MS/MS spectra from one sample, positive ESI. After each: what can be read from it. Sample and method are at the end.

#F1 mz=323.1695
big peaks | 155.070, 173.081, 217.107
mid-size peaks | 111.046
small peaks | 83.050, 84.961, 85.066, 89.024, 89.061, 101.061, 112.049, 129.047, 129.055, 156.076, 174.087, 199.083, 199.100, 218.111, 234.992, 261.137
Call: Ion formula C14H27O8+; adduct and structure open. Observed at 0.3 min.

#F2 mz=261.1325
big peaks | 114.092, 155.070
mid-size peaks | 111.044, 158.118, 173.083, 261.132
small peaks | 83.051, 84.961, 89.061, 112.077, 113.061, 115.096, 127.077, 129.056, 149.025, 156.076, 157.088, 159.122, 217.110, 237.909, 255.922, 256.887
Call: Probably not a sample metabolite as such: magnesium adduct ion, MgC12H19N3O2+. Observed at 0.3 min.

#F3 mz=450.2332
big peaks | 155.070, 433.207 [C20H33O10+ loss of NH3]
mid-size peaks | 173.081, 217.107 [C10H17O5+], 434.211
small peaks | 83.051, 111.044 [C6H7O2+], 127.076, 129.056, 156.074, 199.098, 218.113, 261.137, 345.162, 389.182 [C18H29O9+ loss of C2H7NO], 390.190, 433.150, 435.221
Call: [M+NH4]+ of C20H32O10, probably 1,4,7,14,17,20-hexaoxacyclohexacosane-8,13,21,26-tetrone, O=C1CCCCC(=O)OCCOCCOC(=O)CCCCC(=O)OCCOCCO1. Class: Carboxylic acids and derivatives. Observed at 0.3 min.
Ranked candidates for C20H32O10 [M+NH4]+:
1,4,7,14,17,20-hexaoxacyclohexacosane-8,13,21,26-tetrone, O=C1CCCCC(=O)OCCOCCOC(=O)CCCCC(=O)OCCOCCO1: 74%
not listed: 26%

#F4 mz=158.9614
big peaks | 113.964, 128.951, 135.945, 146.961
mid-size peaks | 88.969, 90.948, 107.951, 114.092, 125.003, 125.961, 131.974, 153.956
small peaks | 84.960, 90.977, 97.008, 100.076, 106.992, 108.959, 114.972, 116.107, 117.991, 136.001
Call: Likely inorganic or metal-containing ion. Observed at 0.3 min.

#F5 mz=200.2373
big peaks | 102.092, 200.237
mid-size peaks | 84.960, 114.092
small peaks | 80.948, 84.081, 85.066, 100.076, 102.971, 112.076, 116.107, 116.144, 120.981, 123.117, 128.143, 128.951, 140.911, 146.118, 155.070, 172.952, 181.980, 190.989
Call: Ion formula probably C13H30N+. This scan alone may not settle the call. Some main peaks are unassigned, so the spectrum may be mixed. Observed at 0.3 min.

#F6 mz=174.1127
big peaks | 174.113 [precursor]
mid-size peaks | 100.076 [C5H10NO+ loss of C3H6O2], 114.092 [C6H12NO+ loss of C2H4O2], 115.100
small peaks | 83.050 [C5H7O+ loss of C3H9NO2], 84.081, 84.960, 87.045 [C4H7O2+ loss of C4H9NO], 101.060 [C5H9O2+ loss of C3H7NO], 102.092, 111.044 [C6H7O2+ loss of C2H9NO], 112.048, 116.071 [C5H10NO2+ loss of C3H6O], 127.076, 128.144, 129.055 [C6H9O3+ loss of C2H7N], 130.058, 130.086, 146.081 [C6H12NO3+ loss of C2H4], 151.938, 155.070, 156.074
Call: C8H16NO3+; most likely C8H15NO3 as [M+H]+. No structure assigned. Observed at 0.3 min.

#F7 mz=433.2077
big peaks | 155.070
mid-size peaks | 112.896, 173.081, 217.107 [C10H17O5+], 433.207 [precursor]
small peaks | 83.050 [C5H7O+], 83.086, 96.922, 101.060, 111.044 [C6H7O2+], 113.060, 114.893, 127.075 [C7H11O2+], 129.055 [C6H9O3+], 156.074, 174.084, 199.096, 218.110, 261.133, 345.154, 389.180, 390.184
Call: [M+H]+ of C20H32O10; best candidate, uncertain: 1,4,7,14,17,20-hexaoxacyclohexacosane-8,13,21,26-tetrone, O=C1CCCCC(=O)OCCOCCOC(=O)CCCCC(=O)OCCOCCO1. Class: Carboxylic acids and derivatives. Observed at 0.3 min.
Ranked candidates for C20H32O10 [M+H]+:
1,4,7,14,17,20-hexaoxacyclohexacosane-8,13,21,26-tetrone, O=C1CCCCC(=O)OCCOCCOC(=O)CCCCC(=O)OCCOCCO1: 66%
not listed: 34%

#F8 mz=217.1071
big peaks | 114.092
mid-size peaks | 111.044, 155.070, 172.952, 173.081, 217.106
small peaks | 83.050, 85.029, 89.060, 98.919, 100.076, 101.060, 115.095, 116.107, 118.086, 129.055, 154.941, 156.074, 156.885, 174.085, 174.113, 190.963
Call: Ion formula probably C10H17O5+. Observed at 0.3 min.

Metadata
Sample origin: Homo sapiens
MS platform: Q Exactive
Preparation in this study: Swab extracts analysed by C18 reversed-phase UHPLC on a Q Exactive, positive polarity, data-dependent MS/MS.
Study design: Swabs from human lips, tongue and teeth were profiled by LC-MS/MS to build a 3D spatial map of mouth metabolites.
Material: mouth swab
Method: C18 RP-UHPLC, Q Exactive, positive mode
Dataset: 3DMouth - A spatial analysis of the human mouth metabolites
